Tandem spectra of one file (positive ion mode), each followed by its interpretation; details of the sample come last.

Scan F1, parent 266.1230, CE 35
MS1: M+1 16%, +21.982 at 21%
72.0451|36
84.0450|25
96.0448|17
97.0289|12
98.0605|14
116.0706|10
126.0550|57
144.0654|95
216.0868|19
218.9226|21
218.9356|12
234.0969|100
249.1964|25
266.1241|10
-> Likely formula C10H19NO7 ([M+H]+, ion C10H20NO7+). Likely class: Organooxygen compounds. (p = 0.97). Eluted at 304 s.
Chance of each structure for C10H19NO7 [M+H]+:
  COC1OC(CO)C(O)C(OC(C)C(=O)O)C1N (in silico) (17%)
  other (83%)
Fragment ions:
  266.1241 = C10H20NO7+ (precursor)
  216.0868 = C9H14NO5+ loss of CH6O2
  144.0654 = C6H10NO3+
  126.0550 = C6H8NO2+
  116.0706 = C5H10NO2+
  98.0605 = C5H8NO+
  97.0289 = C5H5O2+
  96.0448 = C5H6NO+
  84.0450 = C4H6NO+
  72.0451 = C3H6NO+

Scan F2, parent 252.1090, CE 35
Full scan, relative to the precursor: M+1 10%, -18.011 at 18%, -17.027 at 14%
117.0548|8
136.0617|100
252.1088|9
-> Tentatively Deoxyadenosine, Nc1ncnc2c1ncn2C1CC(O)C(CO)O1 (C10H13N5O3, [M+H]+). (p = 0.56). Eluted at 306 s.
Chance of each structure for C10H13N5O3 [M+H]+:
  Deoxyadenosine, Nc1ncnc2c1ncn2C1CC(O)C(CO)O1 (56%)
  5'-deoxyadenosine, CC1OC(n2cnc3c(N)ncnc32)C(O)C1O (5%)
  other (39%)
Fragment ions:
  252.1088 = C10H14N5O3+ (precursor)
  136.0617 = C5H6N5+
  117.0548 = C5H9O3+

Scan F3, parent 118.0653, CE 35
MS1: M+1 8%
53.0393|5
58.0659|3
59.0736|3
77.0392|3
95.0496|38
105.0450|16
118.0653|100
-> Ion formula probably C8H8N+. Eluted at 306 s.

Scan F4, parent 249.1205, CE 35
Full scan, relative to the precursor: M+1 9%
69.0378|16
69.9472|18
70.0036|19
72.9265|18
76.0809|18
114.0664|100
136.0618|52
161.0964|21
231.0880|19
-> By mass alone: 136.0618 C5H6N5+, 114.0664 C4H8N3O+. Often a marker: 136.0618 (protonated adenine); isomers are possible. No formula scored well. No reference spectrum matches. Eluted at 306 s.

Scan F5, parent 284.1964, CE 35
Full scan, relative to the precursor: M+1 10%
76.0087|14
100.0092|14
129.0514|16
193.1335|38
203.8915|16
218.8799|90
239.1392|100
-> Ion formula probably C14H26N3O3+. This scan alone may not settle the call. Eluted at 307 s.

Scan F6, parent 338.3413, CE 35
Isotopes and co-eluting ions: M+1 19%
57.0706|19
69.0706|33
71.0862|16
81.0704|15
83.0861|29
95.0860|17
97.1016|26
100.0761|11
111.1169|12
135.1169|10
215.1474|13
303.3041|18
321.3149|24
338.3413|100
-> Likely formula C22H43NO ([M+H]+, ion C22H44NO+). Likely class: Fatty Acyls. (p = 0.94). Eluted at 308 s.
Fragment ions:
  338.3413 = C22H44NO+ (precursor)
  135.1169 = C10H15+
  111.1169 = C8H15+
  100.0761 = C5H10NO+
  97.1016 = C7H13+
  95.0860 = C7H11+
  83.0861 = C6H11+
  81.0704 = C6H9+
  71.0862 = C5H11+
  69.0706 = C5H9+
  57.0706 = C4H9+

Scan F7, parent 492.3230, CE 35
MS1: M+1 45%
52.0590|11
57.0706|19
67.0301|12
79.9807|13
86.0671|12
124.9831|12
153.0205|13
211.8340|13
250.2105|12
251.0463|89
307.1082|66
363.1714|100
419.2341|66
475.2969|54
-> Ion formula probably C28H47NO4P+. This scan alone may not settle the call. Eluted at 309 s.

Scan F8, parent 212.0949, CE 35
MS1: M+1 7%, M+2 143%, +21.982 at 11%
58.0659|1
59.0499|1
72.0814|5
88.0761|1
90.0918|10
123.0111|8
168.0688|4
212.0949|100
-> Composition C7H18NO4S+; not identified further. Likely class: Organic sulfonic acids and derivatives. (p = 1.00). Eluted at 309 s.
Chance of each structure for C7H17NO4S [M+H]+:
  C[N+](C)(CCO)CCCS(=O)(=O)[O-] (30%)
  other (70%)
Fragment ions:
  212.0949 = C7H18NO4S+ (precursor)
  168.0688 = C5H14NO3S+ loss of C2H4O
  123.0111 = C3H7O3S+ loss of C4H11NO
  90.0918 = C4H12NO+
  88.0761 = C4H10NO+
  72.0814 = C4H10N+
  59.0499 = C3H7O+
  58.0659 = C3H8N+

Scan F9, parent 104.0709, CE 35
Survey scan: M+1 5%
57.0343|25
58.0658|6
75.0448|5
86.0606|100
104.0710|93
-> Likely 3-aminoisobutanoic acid, CC(CN)C(=O)O (C4H9NO2, [M+H]+). (p = 0.80). Eluted at 310 s.
Chance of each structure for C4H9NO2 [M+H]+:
  3-aminoisobutanoic acid, CC(CN)C(=O)O (80%)
  other (20%)
Fragment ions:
  104.0710 = C4H10NO2+ (precursor)
  86.0606 = C4H8NO+ loss of H2O
  75.0448 = C3H7O2+ loss of CH3N
  58.0658 = C3H8N+ loss of CH2O2
  57.0343 = C3H5O+ loss of CH5NO

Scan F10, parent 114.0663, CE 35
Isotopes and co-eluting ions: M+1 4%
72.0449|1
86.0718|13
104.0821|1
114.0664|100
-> Likely Creatinine, CN1CC(=O)NC1=N (C4H7N3O, [M+H]+). (p = 0.71). Eluted at 311 s.
Chance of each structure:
  Creatinine, CN1CC(=O)NC1=N as [M+H]+ (71%)
  Creatine, CN(CC(=O)O)C(=N)N as [M+H-H2O]+ (5%)
  other (24%)
Fragment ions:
  114.0664 = C4H8N3O+ (precursor)
  86.0718 = C3H8N3+ loss of CO
  72.0449 = C3H6NO+ loss of CH2N2

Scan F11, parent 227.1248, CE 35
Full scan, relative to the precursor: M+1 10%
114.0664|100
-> Composition C8H15N6O2+; not identified further. This scan alone may not settle the call. (p = 0.97). Eluted at 312 s.
Fragment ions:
  114.0664 = C4H8N3O+

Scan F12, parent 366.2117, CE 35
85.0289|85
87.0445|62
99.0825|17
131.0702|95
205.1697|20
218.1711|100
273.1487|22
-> Likely formula C16H28O8 ([M+NH4]+, ion C16H32NO8+). This scan alone may not settle the call. (p = 0.77). Eluted at 314 s.
Fragment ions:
  131.0702 = C6H11O3+
  87.0445 = C4H7O2+
  85.0289 = C4H5O2+

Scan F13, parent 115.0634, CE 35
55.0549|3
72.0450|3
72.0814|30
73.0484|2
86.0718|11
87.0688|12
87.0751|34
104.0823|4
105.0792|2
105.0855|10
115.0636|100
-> Mass differences fit CO to 87.0688. By mass alone: 72.0450 C3H6NO+. No formula scored well. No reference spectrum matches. The spectrum may be mixed. Eluted at 316 s.

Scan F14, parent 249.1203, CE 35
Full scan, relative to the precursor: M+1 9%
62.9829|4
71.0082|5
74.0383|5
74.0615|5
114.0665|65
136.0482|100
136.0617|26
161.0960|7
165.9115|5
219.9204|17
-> By mass alone: 136.0617 C5H6N5+, 114.0665 C4H8N3O+. Often a marker: 136.0617 (protonated adenine); isomers are possible. No formula scored well. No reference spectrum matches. Eluted at 317 s.

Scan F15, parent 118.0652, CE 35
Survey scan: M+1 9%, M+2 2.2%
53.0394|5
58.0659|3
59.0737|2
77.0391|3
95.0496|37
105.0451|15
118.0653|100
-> Ion formula probably C8H8N+. Eluted at 318 s.

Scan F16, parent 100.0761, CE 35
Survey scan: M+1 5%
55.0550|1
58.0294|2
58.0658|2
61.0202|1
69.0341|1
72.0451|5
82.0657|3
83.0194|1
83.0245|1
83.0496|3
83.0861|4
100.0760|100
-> Likely formula C5H9NO ([M+H]+, ion C5H10NO+). (p = 0.87). Eluted at 318 s.
Chance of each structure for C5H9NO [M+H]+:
  Butyl isocyanate, CCCCN=C=O (16%)
  4-ethylazetidin-2-one, CCC1CC(=O)N1 (7%)
  other (77%)
Fragment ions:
  100.0760 = C5H10NO+ (precursor)
  83.0496 = C5H7O+ loss of NH3
  82.0657 = C5H8N+ loss of H2O
  72.0451 = C3H6NO+ loss of C2H4
  69.0341 = C4H5O+ loss of CH5N
  58.0658 = C3H8N+ loss of C2H2O
  58.0294 = C2H4NO+ loss of C3H6
  55.0550 = C4H7+ loss of CH3NO

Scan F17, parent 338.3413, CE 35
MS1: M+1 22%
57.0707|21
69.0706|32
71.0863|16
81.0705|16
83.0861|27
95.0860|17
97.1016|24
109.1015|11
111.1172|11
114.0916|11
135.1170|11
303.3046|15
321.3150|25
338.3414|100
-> Probably FA 22:1 amide, C22H43NO, as [M+H]+. (p = 0.85). Eluted at 319 s.
Fragment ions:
  338.3414 = C22H44NO+ (precursor)
  135.1170 = C10H15+
  114.0916 = C6H12NO+
  111.1172 = C8H15+
  109.1015 = C8H13+
  97.1016 = C7H13+
  95.0860 = C7H11+
  83.0861 = C6H11+
  81.0705 = C6H9+
  71.0863 = C5H11+
  69.0706 = C5H9+
  57.0707 = C4H9+

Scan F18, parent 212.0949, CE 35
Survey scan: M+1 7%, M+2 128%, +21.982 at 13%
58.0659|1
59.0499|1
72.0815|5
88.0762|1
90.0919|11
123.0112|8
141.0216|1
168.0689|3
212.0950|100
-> Composition C7H18NO4S+; not identified further. Likely class: Organic sulfonic acids and derivatives. (p = 1.00). Eluted at 320 s.
Chance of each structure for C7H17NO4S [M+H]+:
  C[N+](C)(CCO)CCCS(=O)(=O)[O-] (30%)
  other (70%)
Fragment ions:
  212.0950 = C7H18NO4S+ (precursor)
  168.0689 = C5H14NO3S+ loss of C2H4O
  141.0216 = C3H9O4S+ loss of C4H9N
  123.0112 = C3H7O3S+ loss of C4H11NO
  90.0919 = C4H12NO+
  88.0762 = C4H10NO+
  72.0815 = C4H10N+
  59.0499 = C3H7O+
  58.0659 = C3H8N+

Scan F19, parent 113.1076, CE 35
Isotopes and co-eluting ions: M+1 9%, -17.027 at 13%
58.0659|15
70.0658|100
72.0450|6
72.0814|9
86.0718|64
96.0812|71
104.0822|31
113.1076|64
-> Composition C6H13N2+; not identified further. (p = 0.99). Eluted at 320 s.
Chance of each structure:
  N-acetylputrescine, CC(=O)NCCCCN as [M+H-H2O]+ (26%)
  2,4,5-trimethyl-2,3-dihydro-1H-imidazole, CC1=C(C)NC(C)N1 as [M+H]+ (6%)
  5,6-dimethyl-1,2,3,6-tetrahydropyrazine, CC1=NCCNC1C as [M+H]+ (3%)
  1-[(2R)-pyrrolidin-2-yl]ethanimine, CC(=N)C1CCCN1 as [M+H]+ (3%)
  other (62%)
Fragment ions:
  113.1076 = C6H13N2+ (precursor)
  96.0812 = C6H10N+ loss of NH3
  72.0814 = C4H10N+ loss of C2H3N
  70.0658 = C4H8N+ loss of C2H5N
  58.0659 = C3H8N+ loss of C3H5N

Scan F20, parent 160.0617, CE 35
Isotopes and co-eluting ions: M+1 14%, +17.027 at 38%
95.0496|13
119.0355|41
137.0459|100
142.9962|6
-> Ion formula probably C7H6N5+. This ion alone may not settle the call. Some main peaks are unassigned, so the spectrum may be mixed. Eluted at 321 s.

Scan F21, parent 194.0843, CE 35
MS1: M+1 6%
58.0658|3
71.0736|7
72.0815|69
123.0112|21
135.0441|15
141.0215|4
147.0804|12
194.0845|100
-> Ion formula probably C7H16NO3S+. (p = 0.77). Eluted at 322 s.
Fragment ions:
  194.0845 = C7H16NO3S+ (precursor)
  123.0112 = C3H7O3S+ loss of C4H9N
  72.0815 = C4H10N+
  58.0658 = C3H8N+

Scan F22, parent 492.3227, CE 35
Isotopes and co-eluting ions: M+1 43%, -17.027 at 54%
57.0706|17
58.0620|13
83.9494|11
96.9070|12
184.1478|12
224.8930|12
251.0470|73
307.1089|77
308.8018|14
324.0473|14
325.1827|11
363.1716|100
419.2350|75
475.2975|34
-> Likely formula C28H43O4P ([M+NH4]+, ion C28H47NO4P+). Eluted at 323 s.

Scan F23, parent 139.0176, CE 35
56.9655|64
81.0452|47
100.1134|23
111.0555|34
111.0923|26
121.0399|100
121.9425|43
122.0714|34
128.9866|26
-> No formula scored well. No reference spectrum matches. Eluted at 324 s.

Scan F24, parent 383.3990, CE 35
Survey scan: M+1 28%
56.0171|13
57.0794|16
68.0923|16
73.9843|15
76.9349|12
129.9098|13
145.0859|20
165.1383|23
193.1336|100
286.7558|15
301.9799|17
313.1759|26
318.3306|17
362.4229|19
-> By mass alone: 145.0859 C7H13O3+. Formula candidates: C24H51N2O+, score 0.08. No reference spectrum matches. Eluted at 324 s.

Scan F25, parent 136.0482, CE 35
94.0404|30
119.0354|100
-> Composition C4H7N3NaO+; not identified further. This ion alone may not settle the call. The spectrum may be mixed. Eluted at 325 s.

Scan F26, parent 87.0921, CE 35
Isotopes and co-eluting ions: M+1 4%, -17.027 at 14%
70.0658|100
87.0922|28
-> Likely formula C4H10N2 ([M+H]+, ion C4H11N2+). (p = 0.85). Eluted at 328 s.
Chance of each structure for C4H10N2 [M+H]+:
  2-methylprop-1-ene-1,1-diamine, CC(C)=C(N)N (11%)
  1-imino-2-methylpropan-2-amine, CC(C)(N)C=N (4%)
  but-3-ene-1,1-diamine, C=CCC(N)N (4%)
  2-(methylideneamino)propan-2-amine, C=NC(C)(C)N (4%)
  pyrrolidin-3-amine, NC1CCNC1 (3%)
  other (74%)
Fragment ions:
  87.0922 = C4H11N2+ (precursor)
  70.0658 = C4H8N+ loss of NH3

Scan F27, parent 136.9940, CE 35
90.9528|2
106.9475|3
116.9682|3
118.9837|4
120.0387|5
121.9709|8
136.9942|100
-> Reads as inorganic or metal-containing ion. (p = 0.80) The spectrum may be mixed. Eluted at 330 s.

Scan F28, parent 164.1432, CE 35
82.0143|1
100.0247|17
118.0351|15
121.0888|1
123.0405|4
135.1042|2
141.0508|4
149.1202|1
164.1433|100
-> Ion formula probably C11H18N+. The call may need more than this one scan. The spectrum may be mixed. Eluted at 330 s.

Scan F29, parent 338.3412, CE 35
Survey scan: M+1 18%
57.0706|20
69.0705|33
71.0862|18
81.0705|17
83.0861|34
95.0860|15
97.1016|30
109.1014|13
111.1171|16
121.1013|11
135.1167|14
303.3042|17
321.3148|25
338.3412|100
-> Probably FA 22:1 amide, C22H43NO, as [M+H]+. (p = 0.85). Eluted at 330 s.
Fragment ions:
  338.3412 = C22H44NO+ (precursor)
  135.1167 = C10H15+
  121.1013 = C9H13+
  111.1171 = C8H15+
  109.1014 = C8H13+
  97.1016 = C7H13+
  95.0860 = C7H11+
  83.0861 = C6H11+
  81.0705 = C6H9+
  71.0862 = C5H11+
  69.0705 = C5H9+
  57.0706 = C4H9+

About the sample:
Instrument: Q Exactive
Method: HILIC positive mode DDA
Run type: standard
Material: standard mix of compounds in water
This injection: chromatography: HILIC; SeQuant ZIC- pHILIC (150 x 2.1mm,5um); sample source: Standards
Study: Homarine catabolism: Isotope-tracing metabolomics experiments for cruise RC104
